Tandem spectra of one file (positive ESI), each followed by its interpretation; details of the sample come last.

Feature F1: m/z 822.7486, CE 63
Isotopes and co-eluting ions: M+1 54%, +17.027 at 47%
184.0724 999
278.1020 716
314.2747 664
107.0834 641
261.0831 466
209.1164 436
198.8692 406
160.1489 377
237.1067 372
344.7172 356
Formula: undetermined. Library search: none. tR 15.0 min.

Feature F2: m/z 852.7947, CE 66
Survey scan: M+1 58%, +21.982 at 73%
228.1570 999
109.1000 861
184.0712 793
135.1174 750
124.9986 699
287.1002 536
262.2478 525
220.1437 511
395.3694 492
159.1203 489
Small ions: 109.1000 C8H13+. Formula: undetermined. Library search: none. tR 15.0 min.

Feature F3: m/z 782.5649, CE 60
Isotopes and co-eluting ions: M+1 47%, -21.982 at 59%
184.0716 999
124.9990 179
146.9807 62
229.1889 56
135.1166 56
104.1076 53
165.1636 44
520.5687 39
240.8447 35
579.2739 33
Tentatively the lipid PC 36:4 (C44H80NO8P, [M+H]+). tR 15.2 min.
Assigned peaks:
- m/z 184.0716 C5H15NO4P+
- m/z 165.1636 C12H21+
- m/z 135.1166 C10H15+
- m/z 124.9990 C2H6O4P+

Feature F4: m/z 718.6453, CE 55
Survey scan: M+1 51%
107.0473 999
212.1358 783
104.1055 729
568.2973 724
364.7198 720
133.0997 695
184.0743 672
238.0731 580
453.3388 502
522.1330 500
Small ions: 133.0997 C10H13+. Formula: undetermined. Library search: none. tR 15.2 min.

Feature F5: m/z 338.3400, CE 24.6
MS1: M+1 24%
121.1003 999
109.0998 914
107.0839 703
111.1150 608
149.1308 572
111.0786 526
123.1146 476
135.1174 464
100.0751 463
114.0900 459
C22H44NO+; most likely C22H43NO as [M+H]+. No structure assigned. A better scan would help confirm this. tR 15.2 min.
Assigned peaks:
- m/z 149.1308 C11H17+
- m/z 121.1003 C9H13+
- m/z 114.0900 C6H12NO+
- m/z 109.0998 C8H13+
- m/z 107.0839 C8H11+
- m/z 100.0751 C5H10NO+

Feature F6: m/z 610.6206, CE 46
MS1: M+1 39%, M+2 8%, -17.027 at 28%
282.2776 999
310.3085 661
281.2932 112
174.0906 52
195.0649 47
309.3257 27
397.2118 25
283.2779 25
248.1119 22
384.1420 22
Best ion formula, uncertain: C38H80N3O2+. Another ion of the same compound would help confirm this. tR 15.2 min.
Assigned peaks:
- m/z 310.3085 C20H40NO+
- m/z 282.2776 C18H36NO+
- m/z 281.2932 C18H37N2+

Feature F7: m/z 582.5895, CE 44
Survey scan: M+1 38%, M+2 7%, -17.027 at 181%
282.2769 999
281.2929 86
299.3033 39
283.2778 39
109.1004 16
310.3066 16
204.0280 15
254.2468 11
Best ion formula, uncertain: C36H76N3O2+. tR 15.2 min.
Assigned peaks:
- m/z 282.2769 C18H36NO+
- m/z 281.2929 C18H37N2+
Candidates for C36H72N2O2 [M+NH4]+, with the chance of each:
- N-[2-(hexadecanoylamino)ethyl]octadecanamide, CCCCCCCCCCCCCCCCCC(=O)NCCNC(=O)CCCCCCCCCCCCCCC, p=0.43
- not listed, p=0.57

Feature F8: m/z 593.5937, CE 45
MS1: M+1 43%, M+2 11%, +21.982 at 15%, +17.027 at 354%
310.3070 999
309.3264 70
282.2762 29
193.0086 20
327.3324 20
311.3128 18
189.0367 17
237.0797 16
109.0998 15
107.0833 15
Composition C38H77N2O2+; not identified further. A better scan would help confirm this. Some main peaks are unassigned, so the spectrum may be mixed. tR 15.3 min.

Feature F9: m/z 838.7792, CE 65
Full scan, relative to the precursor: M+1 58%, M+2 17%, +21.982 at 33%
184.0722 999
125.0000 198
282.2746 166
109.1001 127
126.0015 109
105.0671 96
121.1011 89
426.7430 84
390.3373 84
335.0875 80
Small ions: 121.1011 C9H13+, 109.1001 C8H13+. Formula: undetermined. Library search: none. tR 15.3 min.

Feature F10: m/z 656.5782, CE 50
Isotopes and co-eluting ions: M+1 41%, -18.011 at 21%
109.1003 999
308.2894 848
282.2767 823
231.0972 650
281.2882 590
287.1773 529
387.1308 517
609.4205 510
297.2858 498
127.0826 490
Best ion formula, uncertain: C39H78NO6+. Some main peaks are unassigned, so the spectrum may be mixed. tR 15.3 min.

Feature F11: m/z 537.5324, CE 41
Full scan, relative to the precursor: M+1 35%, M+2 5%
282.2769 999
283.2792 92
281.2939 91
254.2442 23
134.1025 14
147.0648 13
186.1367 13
Tentatively N-[2-(hexadecanoylamino)ethyl]hexadecanamide, CCCCCCCCCCCCCCCC(=O)NCCNC(=O)CCCCCCCCCCCCCCC or a related isomer (C34H68N2O2, [M+H]+). tR 15.4 min.
Assigned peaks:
- m/z 282.2769 C18H36NO+
- m/z 281.2939 C18H37N2+
Candidates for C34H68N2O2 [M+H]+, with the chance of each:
- N-[2-(hexadecanoylamino)ethyl]hexadecanamide, CCCCCCCCCCCCCCCC(=O)NCCNC(=O)CCCCCCCCCCCCCCC, p=0.66
- not listed, p=0.34

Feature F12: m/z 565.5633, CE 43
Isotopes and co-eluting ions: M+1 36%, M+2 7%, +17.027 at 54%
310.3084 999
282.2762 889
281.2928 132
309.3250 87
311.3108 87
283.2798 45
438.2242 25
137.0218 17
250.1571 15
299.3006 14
Likely N-[2-(hexadecanoylamino)ethyl]octadecanamide, CCCCCCCCCCCCCCCCCC(=O)NCCNC(=O)CCCCCCCCCCCCCCC or a close isomer (C36H72N2O2, [M+H]+). tR 15.4 min.
Assigned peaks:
- m/z 310.3084 C20H40NO+
- m/z 309.3250 C20H41N2+
- m/z 282.2762 C18H36NO+
- m/z 281.2928 C18H37N2+
Candidates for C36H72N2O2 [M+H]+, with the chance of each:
- N-[2-(hexadecanoylamino)ethyl]octadecanamide, CCCCCCCCCCCCCCCCCC(=O)NCCNC(=O)CCCCCCCCCCCCCCC, p=0.73
- not listed, p=0.27

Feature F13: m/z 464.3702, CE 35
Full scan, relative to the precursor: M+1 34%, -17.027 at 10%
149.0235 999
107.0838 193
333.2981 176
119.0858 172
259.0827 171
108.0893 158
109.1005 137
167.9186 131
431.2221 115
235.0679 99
Best ion formula, uncertain: C28H50NO4+. A better scan would help confirm this. tR 15.4 min.

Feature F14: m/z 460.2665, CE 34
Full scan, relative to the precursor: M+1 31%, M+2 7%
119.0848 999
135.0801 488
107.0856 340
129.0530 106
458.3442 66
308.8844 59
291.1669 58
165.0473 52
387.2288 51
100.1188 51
Composition C26H38NO6+; not identified further. A better scan would help confirm this. tR 15.5 min.
Assigned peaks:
- m/z 135.0801 C9H11O+
- m/z 129.0530 C6H9O3+
- m/z 119.0848 C9H11+
- m/z 107.0856 C8H11+

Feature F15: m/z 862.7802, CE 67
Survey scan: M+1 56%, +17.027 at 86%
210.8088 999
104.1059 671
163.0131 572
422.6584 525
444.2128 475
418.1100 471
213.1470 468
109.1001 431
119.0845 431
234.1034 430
Small ions: 119.0845 C9H11+, 109.1001 C8H13+, 104.1059 C5H14NO+. Possible markers: 104.1059 (choline). Formula: undetermined. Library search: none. tR 15.5 min.

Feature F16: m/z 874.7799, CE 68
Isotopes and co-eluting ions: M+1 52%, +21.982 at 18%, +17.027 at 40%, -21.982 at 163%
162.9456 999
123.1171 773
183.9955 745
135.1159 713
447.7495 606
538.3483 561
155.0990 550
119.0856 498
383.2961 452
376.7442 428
Best ion formula, uncertain: C55H104NO6+. A better scan would help confirm this. Some main peaks are unassigned, so the spectrum may be mixed. tR 15.5 min.

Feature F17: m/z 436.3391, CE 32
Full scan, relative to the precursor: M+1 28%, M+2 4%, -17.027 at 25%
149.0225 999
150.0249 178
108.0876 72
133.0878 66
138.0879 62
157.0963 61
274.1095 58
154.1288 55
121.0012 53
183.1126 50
Best ion formula, uncertain: C26H46NO4+. A better scan would help confirm this. tR 15.5 min.
Assigned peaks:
- m/z 149.0225 C8H5O3+

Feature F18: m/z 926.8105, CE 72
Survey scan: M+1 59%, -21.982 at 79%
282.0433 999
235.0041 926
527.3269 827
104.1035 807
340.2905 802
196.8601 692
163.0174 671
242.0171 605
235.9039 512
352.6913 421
Best ion formula, uncertain: C59H108NO6+. A better scan would help confirm this. Some main peaks are unassigned, so the spectrum may be mixed. tR 15.5 min.

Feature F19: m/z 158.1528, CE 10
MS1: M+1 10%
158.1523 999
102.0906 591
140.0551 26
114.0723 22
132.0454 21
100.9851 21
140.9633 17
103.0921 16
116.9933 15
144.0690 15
C9H20NO+; most likely C9H19NO as [M+H]+. No structure assigned. tR 15.6 min.
Assigned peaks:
- m/z 158.1523 C9H20NO+ (precursor)
- m/z 102.0906 C5H12NO+ (C4H8 lost)

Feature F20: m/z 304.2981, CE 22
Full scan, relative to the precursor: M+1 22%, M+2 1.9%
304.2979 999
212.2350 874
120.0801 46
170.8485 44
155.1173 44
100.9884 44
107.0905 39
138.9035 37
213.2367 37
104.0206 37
Tentatively Benzododecinium, CCCCCCCCCCCC[N+](C)(C)Cc1ccccc1 or a related isomer (C21H38N, [M]+). Class: Benzene and substituted derivatives. tR 15.6 min.
Assigned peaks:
- m/z 304.2979 C21H38N+ (precursor)
- m/z 212.2350 C14H30N+ (C7H8 lost)
- m/z 120.0801 C8H10N+
Candidates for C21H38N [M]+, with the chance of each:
- Benzododecinium, CCCCCCCCCCCC[N+](C)(C)Cc1ccccc1, p=0.61
- not listed, p=0.39

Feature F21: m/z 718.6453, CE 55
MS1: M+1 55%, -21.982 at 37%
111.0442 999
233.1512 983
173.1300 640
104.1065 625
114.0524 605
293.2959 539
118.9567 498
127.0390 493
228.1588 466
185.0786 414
Small ions: 127.0390 C6H7O3+, 104.1065 C5H14NO+. Possible markers: 104.1065 (choline). Formula: undetermined. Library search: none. tR 15.6 min.

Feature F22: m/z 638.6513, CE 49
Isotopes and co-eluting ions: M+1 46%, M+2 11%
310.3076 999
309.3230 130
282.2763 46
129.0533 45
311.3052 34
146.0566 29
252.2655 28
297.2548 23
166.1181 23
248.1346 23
Ranked ion formulas (unconfirmed): C40H84N3O2+, score 0.09. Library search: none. tR 15.6 min.

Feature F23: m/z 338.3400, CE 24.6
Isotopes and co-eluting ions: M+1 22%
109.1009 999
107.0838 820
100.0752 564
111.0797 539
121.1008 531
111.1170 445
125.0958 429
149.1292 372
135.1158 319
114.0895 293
C22H44NO+; most likely C22H43NO as [M+H]+. No structure assigned. Class: Fatty Acyls. A better scan would help confirm this. tR 15.6 min.
Assigned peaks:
- m/z 135.1158 C10H15+
- m/z 125.0958 C8H13O+
- m/z 121.1008 C9H13+
- m/z 111.1170 C8H15+
- m/z 111.0797 C7H11O+
- m/z 109.1009 C8H13+
- m/z 100.0752 C5H10NO+

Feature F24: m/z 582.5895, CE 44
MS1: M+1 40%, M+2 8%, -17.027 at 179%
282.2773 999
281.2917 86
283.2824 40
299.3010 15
Best ion formula, uncertain: C36H76N3O2+. tR 15.7 min.
Assigned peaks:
- m/z 282.2773 C18H36NO+
Candidates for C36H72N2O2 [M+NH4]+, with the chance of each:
- N-[2-(hexadecanoylamino)ethyl]octadecanamide, CCCCCCCCCCCCCCCCCC(=O)NCCNC(=O)CCCCCCCCCCCCCCC, p=0.43
- not listed, p=0.57

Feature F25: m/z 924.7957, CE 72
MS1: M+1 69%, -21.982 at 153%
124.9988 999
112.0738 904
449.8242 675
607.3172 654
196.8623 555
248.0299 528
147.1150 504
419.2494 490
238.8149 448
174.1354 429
Best ion formula, uncertain: C59H106NO6+. Some main peaks are unassigned, so the spectrum may be mixed. tR 15.7 min.

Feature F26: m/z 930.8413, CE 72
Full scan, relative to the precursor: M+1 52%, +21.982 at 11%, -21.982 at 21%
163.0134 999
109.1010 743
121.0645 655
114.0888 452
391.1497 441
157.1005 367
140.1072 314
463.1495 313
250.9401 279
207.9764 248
Best ion formula, uncertain: C59H112NO6+. tR 15.7 min.

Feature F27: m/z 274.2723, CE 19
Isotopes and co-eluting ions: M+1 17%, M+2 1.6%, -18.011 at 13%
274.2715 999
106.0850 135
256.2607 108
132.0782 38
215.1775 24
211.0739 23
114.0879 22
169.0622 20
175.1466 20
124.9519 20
Composition C16H36NO2+; not identified further. tR 15.8 min.

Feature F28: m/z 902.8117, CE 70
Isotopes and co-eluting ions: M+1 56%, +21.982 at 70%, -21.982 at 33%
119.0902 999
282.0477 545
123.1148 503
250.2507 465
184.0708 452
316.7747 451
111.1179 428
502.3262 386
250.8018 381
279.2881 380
Formula: undetermined. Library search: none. tR 15.9 min.

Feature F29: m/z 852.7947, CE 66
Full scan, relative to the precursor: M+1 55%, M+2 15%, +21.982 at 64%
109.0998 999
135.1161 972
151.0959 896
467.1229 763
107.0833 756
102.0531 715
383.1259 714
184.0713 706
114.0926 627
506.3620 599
Small ions: 135.1161 C10H15+, 109.0998 C8H13+. Formula: undetermined. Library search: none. tR 15.9 min.

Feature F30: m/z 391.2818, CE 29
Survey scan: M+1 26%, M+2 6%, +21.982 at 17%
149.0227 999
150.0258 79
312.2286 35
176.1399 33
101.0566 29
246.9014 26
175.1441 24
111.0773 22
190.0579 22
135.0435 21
Tentatively Diisooctyl phthalate, CC(C)CCCCCOC(=O)c1ccccc1C(=O)OCCCCCC(C)C or a related isomer (C24H38O4, [M+H]+). tR 15.9 min.
Assigned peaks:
- m/z 149.0227 C8H5O3+

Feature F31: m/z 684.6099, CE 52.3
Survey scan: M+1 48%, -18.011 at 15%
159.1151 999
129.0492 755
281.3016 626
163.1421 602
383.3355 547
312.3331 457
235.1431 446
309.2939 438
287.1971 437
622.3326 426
Best ion formula, uncertain: C41H82NO6+. A better scan would help confirm this. Some main peaks are unassigned, so the spectrum may be mixed. tR 15.9 min.

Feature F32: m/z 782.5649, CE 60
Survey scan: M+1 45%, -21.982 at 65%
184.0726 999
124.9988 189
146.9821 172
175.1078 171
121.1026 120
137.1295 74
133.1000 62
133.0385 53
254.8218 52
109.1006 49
Likely the lipid PC 36:4 (C44H80NO8P, [M+H]+). tR 15.9 min.
Assigned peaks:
- m/z 184.0726 C5H15NO4P+
- m/z 133.1000 C10H13+
- m/z 124.9988 C2H6O4P+
- m/z 109.1006 C8H13+

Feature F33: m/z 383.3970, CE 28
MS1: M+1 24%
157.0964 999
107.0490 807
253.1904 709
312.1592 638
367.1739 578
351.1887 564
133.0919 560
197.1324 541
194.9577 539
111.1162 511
Small ions: 157.0964 C7H13N2O2+, 111.1162 C8H15+, 107.0490 C7H7O+. Formula: undetermined. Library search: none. tR 15.9 min.

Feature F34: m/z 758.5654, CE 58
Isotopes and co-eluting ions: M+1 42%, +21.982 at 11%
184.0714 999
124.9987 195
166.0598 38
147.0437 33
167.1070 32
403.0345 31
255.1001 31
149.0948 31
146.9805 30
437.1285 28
C42H81NO8P+; most likely C42H80NO8P as [M+H]+. No structure assigned. tR 16.0 min.
Assigned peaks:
- m/z 184.0714 C5H15NO4P+
- m/z 124.9987 C2H6O4P+

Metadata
Species: Homo sapiens
Instrument: Agilent 6550 QTOF
Method: RPLC positive mode
Clinical group: unexplained infertility
Material: follicular fluid
Run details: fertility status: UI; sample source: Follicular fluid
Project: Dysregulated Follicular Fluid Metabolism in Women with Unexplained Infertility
